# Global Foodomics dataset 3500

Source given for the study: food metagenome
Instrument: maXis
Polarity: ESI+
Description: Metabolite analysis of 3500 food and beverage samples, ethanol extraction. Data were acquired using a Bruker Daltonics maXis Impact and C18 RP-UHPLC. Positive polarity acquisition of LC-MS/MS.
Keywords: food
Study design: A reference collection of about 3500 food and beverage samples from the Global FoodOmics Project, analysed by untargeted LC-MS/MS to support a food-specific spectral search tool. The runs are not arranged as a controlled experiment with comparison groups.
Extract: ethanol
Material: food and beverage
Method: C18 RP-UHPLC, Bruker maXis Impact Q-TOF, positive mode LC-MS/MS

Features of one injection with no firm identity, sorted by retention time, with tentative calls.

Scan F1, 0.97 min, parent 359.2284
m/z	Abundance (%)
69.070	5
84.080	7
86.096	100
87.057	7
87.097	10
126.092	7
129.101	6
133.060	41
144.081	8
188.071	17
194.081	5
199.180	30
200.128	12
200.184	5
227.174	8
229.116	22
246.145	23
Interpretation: [M+H]+ of C16H30N4O5; a weak lead is Ile-Leu-Asn, CCC(C)C(N)C(=O)NC(CC(C)C)C(=O)NC(CC(N)=O)C(=O)O or something close to it. Class: Polypeptides. Confidence 0.51.
Candidates for C16H30N4O5 [M+H]+, with the chance of each: Ile-Leu-Asn, CCC(C)C(N)C(=O)NC(CC(C)C)C(=O)NC(CC(N)=O)C(=O)O (10%); Leu-Leu-Asn, CC(C)CC(N)C(=O)NC(CC(C)C)C(=O)NC(CC(N)=O)C(=O)O (6%); Leu-Ile-Asn, CCC(C)C(NC(=O)C(N)CC(C)C)C(=O)NC(CC(N)=O)C(=O)O (5%); Ile-Ile-Asn, CCC(C)C(N)C(=O)NC(C(=O)NC(CC(N)=O)C(=O)O)C(C)CC (5%); something else (74%)
Assigned peaks: m/z 69.070 C5H9+; m/z 84.080 C5H10N+; m/z 86.096 C5H12N+; m/z 87.057 C3H7N2O+; m/z 126.092 C7H12NO+; m/z 129.101 C6H13N2O+; m/z 133.060 C4H9N2O3+; m/z 144.081 C10H10N+; m/z 188.071 C11H10NO2+ (C5H21N3O3 lost); m/z 194.081 C10H12NO3+ (C6H19N3O2 lost); m/z 199.180 C11H23N2O+ (C5H8N2O4 lost); m/z 200.128 C10H18NO3+ (C6H13N3O2 lost); m/z 227.174 C12H23N2O2+ (C4H8N2O3 lost); m/z 229.116 C10H17N2O4+ (C6H14N2O lost); m/z 246.145 C10H20N3O4+ (C6H11NO lost)

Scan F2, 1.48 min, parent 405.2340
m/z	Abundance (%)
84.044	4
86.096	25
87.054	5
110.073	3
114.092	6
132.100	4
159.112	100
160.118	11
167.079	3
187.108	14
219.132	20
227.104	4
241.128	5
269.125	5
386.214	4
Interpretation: [M+H]+ of C17H32N4O7; a weak lead is CC(C)CC(NC(=O)C(NC(=O)C(N)CO)C(C)C)C(=O)NC(CO)C(=O)O or something close to it. Class: Polypeptides. Confidence 0.52.
Candidates for C17H32N4O7 [M+H]+, with the chance of each: CC(C)CC(NC(=O)C(NC(=O)C(N)CO)C(C)C)C(=O)NC(CO)C(=O)O (40%); CCC(C)C(NC(=O)C(NC(=O)C(N)CO)C(C)C)C(=O)NC(CO)C(=O)O (in silico) (4%); something else (56%)
Assigned peaks: m/z 84.044 C4H6NO+; m/z 86.096 C5H12N+; m/z 87.054 C3H7N2O+; m/z 114.092 C6H12NO+; m/z 159.112 C7H15N2O2+; m/z 187.108 C8H15N2O3+; m/z 219.132 C9H19N2O4+ (C8H14N2O3 lost)

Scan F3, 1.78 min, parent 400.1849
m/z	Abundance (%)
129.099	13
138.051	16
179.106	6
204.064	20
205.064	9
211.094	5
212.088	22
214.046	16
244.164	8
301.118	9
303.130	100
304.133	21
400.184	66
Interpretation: [M+Na]+ of C19H27N3O5; a weak lead is Tyr-Val-Pro, CC(C)C(NC(=O)C(N)Cc1ccc(O)cc1)C(=O)N1CCCC1C(=O)O or something close to it. Class: Carboxylic acids and derivatives. Confidence 0.51.
Candidates for C19H27N3O5 [M+Na]+, with the chance of each: Tyr-Val-Pro, CC(C)C(NC(=O)C(N)Cc1ccc(O)cc1)C(=O)N1CCCC1C(=O)O (17%); Val-Tyr-Pro, CC(C)C(N)C(=O)NC(Cc1ccc(O)cc1)C(=O)N1CCCC1C(=O)O (12%); something else (71%)
Assigned peaks: m/z 179.106 C11H15O2+; m/z 212.088 C8H15NNaO4+ (C11H12N2O lost); m/z 400.184 precursor

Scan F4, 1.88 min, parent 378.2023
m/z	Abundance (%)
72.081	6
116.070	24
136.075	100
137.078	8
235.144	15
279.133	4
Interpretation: Likely Tyr-Val-Pro, CC(C)C(NC(=O)C(N)Cc1ccc(O)cc1)C(=O)N1CCCC1C(=O)O or a close isomer (C19H27N3O5, [M+H]+). Class: Carboxylic acids and derivatives. Confidence 0.79.
Candidates for C19H27N3O5 [M+H]+, with the chance of each: Tyr-Val-Pro, CC(C)C(NC(=O)C(N)Cc1ccc(O)cc1)C(=O)N1CCCC1C(=O)O (79%); something else (21%)
Assigned peaks: m/z 72.081 C4H10N+; m/z 116.070 C5H10NO2+; m/z 136.075 C8H10NO+; m/z 235.144 C13H19N2O2+ (C6H9NO3 lost)

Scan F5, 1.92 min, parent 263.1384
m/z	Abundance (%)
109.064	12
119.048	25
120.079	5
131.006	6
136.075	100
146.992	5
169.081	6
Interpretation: Tentatively Methohexital, C=CCC1(C(C)C#CCC)C(=O)NC(=O)N(C)C1=O (C14H18N2O3, [M+H]+). Confidence 0.62.
Candidates for C14H18N2O3 [M+H]+, with the chance of each: Methohexital, C=CCC1(C(C)C#CCC)C(=O)NC(=O)N(C)C1=O (62%); something else (38%)
Assigned peaks: m/z 109.064 C7H9O+ (C7H10N2O2 lost); m/z 119.048 C8H7O+ (C6H12N2O2 lost); m/z 120.079 C8H10N+ (C6H9NO3 lost); m/z 136.075 C8H10NO+ (C6H9NO2 lost)

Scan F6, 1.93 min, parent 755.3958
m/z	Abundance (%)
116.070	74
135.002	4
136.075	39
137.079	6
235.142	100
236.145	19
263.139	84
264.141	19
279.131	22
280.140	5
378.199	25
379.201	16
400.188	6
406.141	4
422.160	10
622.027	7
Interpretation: [2M+H]+ of C19H27N3O5; a weak lead is Tyr-Val-Pro, CC(C)C(NC(=O)C(N)Cc1ccc(O)cc1)C(=O)N1CCCC1C(=O)O or something close to it. This ion alone may not settle the call. Confidence 0.63.
Assigned peaks: m/z 116.070 C5H10NO2+; m/z 135.002 C2H3N2O5+; m/z 136.075 C8H10NO+; m/z 263.139 C14H19N2O3+; m/z 422.160 C24H24NO6+

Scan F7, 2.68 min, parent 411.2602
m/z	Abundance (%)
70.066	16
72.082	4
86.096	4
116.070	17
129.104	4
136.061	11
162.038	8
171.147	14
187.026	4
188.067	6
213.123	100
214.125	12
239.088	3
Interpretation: [M+H]+ of C20H34N4O5; a weak lead is CC(C)C(N)C(=O)NC(C(=O)N1CCCC1C(=O)N1CCCC1C(=O)O)C(C)C or something close to it. Class: Polypeptides. Confidence 0.53.
Candidates for C20H34N4O5 [M+H]+, with the chance of each: CC(C)C(N)C(=O)NC(C(=O)N1CCCC1C(=O)N1CCCC1C(=O)O)C(C)C (43%); something else (57%)
Assigned peaks: m/z 70.066 C4H8N+; m/z 72.082 C4H10N+; m/z 116.070 C5H10NO2+; m/z 136.061 C4H10NO4+; m/z 162.038 C5H8NO5+; m/z 171.147 C9H19N2O+; m/z 188.067 C6H10N3O4+; m/z 213.123 C10H17N2O3+ (C10H18N2O2 lost)

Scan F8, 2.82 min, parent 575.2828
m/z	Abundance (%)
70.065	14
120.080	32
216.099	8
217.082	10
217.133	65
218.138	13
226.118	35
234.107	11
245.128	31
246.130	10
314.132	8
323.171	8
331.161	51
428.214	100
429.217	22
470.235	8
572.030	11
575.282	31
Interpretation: Likely NC(=O)CCC(NC(=O)C1CCCN1C(=O)C1CCCN1C(=O)C(N)Cc1ccccc1)C(=O)NC(CO)C(=O)O or a close isomer (C27H38N6O8, [M+H]+). Class: Polypeptides. Confidence 0.76.
Candidates for C27H38N6O8 [M+H]+, with the chance of each: NC(=O)CCC(NC(=O)C1CCCN1C(=O)C1CCCN1C(=O)C(N)Cc1ccccc1)C(=O)NC(CO)C(=O)O (76%); something else (24%)
Assigned peaks: m/z 70.065 C4H8N+; m/z 120.080 C8H10N+; m/z 217.133 C13H17N2O+; m/z 226.118 C10H16N3O3+; m/z 234.107 C8H16N3O5+; m/z 245.128 C14H17N2O2+; m/z 470.235 C24H32N5O5+ (C3H7NO3 lost); m/z 575.282 precursor

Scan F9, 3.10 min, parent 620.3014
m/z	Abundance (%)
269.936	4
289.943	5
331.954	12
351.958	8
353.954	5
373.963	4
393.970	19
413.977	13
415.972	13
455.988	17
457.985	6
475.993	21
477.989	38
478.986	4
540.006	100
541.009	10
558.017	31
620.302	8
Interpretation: The ion is C26H43N7NaO9+. This ion alone may not settle the call. Much of the strong signal is not assigned to this ion.

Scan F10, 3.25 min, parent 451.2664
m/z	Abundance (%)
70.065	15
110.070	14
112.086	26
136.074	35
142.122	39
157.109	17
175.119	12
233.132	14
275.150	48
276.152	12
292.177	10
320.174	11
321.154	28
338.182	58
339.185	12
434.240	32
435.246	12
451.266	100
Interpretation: [M+H]+ of C21H34N6O5; a weak lead is Arg-Tyr-Ile, CCC(C)C(NC(=O)C(Cc1ccc(O)cc1)NC(=O)C(N)CCCN=C(N)N)C(=O)O or something close to it. Class: Polypeptides. Confidence 0.52.
Assigned peaks: m/z 70.065 C4H8N+; m/z 110.070 C5H8N3+; m/z 112.086 C5H10N3+; m/z 136.074 C8H10NO+; m/z 142.122 C8H16NO+; m/z 157.109 C6H13N4O+; m/z 175.119 C6H15N4O2+; m/z 275.150 C14H19N4O2+ (C7H16N2O3 lost); m/z 321.154 C15H21N4O4+ (C6H14N2O lost); m/z 434.240 C21H32N5O5+ (NH3 lost); m/z 451.266 precursor

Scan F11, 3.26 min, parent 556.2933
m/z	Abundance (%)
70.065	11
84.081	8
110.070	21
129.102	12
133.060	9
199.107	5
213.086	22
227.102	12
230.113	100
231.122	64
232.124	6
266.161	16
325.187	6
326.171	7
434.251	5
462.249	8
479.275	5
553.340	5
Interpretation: Likely formula C25H41N5O9 ([M+H]+, ion C25H42N5O9+). A better scan would help confirm this. Confidence 0.85.
Candidates for C25H41N5O9 [M+H]+, with the chance of each: CC(=O)NC(C(=O)NC(C(=O)NC(C(=O)N1CCCC1C(=O)N1CCCC1C(=O)O)C(C)C)C(C)O)C(C)O (in silico) (17%); something else (83%)
Assigned peaks: m/z 70.065 C4H8N+; m/z 84.081 C5H10N+; m/z 110.070 C5H8N3+; m/z 129.102 C6H13N2O+; m/z 133.060 C4H9N2O3+; m/z 199.107 C9H15N2O3+; m/z 213.086 C9H13N2O4+; m/z 227.102 C10H15N2O4+; m/z 230.113 C9H16N3O4+; m/z 326.171 C15H24N3O5+

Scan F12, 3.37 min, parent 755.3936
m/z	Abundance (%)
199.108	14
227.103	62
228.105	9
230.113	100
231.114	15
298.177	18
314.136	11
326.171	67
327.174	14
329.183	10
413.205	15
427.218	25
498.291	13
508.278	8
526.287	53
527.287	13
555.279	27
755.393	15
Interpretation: Likely formula C33H54N8O12 ([M+H]+, ion C33H55N8O12+). Confidence 0.88.
Assigned peaks: m/z 199.108 C9H15N2O3+; m/z 755.393 precursor

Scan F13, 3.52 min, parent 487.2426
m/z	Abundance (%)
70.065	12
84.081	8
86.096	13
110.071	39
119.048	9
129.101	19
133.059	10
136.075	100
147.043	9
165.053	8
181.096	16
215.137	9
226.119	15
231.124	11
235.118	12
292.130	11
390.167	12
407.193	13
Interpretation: Ion formula probably C21H35N4O9+. This spectrum alone may not be enough to confirm it. Confidence 0.58.
Assigned peaks: m/z 70.065 C4H8N+; m/z 84.081 C5H10N+; m/z 86.096 C5H12N+; m/z 110.071 C5H8N3+; m/z 119.048 C8H7O+; m/z 129.101 C6H13N2O+; m/z 133.059 C4H9N2O3+; m/z 136.075 C8H10NO+; m/z 147.043 C9H7O2+; m/z 165.053 C9H9O3+; m/z 181.096 C9H13N2O2+; m/z 215.137 C10H19N2O3+; m/z 226.119 C10H16N3O3+; m/z 390.167 C19H24N3O6+ (C2H11NO3 lost); m/z 407.193 C19H27N4O6+ (C2H8O3 lost)

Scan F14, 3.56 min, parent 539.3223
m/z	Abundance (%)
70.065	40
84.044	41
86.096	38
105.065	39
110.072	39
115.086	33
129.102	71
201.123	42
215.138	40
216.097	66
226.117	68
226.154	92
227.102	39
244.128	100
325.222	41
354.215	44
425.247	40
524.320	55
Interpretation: Likely formula C30H42N4O5 ([M+H]+, ion C30H43N4O5+). A better scan would help confirm this. Confidence 0.91.
Candidates for C30H42N4O5 [M+H]+, with the chance of each: COc1ccc(C=CC(=O)N2CCCCNCCCNC(c3ccc(O)cc3)CC(=O)NCCC2)cc1OC (in silico) (12%); something else (88%)
Assigned peaks: m/z 70.065 C4H8N+; m/z 84.044 C4H6NO+; m/z 86.096 C5H12N+; m/z 105.065 C3H9N2O2+; m/z 115.086 C5H11N2O+; m/z 129.102 C6H13N2O+; m/z 201.123 C9H17N2O3+; m/z 215.138 C10H19N2O3+; m/z 216.097 C8H14N3O4+; m/z 226.117 C10H16N3O3+; m/z 226.154 C11H20N3O2+; m/z 227.102 C10H15N2O4+; m/z 244.128 C10H18N3O4+; m/z 325.222 C16H29N4O3+; m/z 354.215 C21H28N3O2+ (C9H15NO3 lost)

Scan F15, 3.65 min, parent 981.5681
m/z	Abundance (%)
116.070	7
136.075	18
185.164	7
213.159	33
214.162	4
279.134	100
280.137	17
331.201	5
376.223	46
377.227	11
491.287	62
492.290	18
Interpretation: Likely formula C25H38N4O6 ([2M+H]+, ion C50H77N8O12+). This ion alone may not settle the call. Confidence 0.79.
Assigned peaks: m/z 116.070 C5H10NO2+; m/z 136.075 C8H10NO+; m/z 185.164 C10H21N2O+; m/z 213.159 C11H21N2O2+
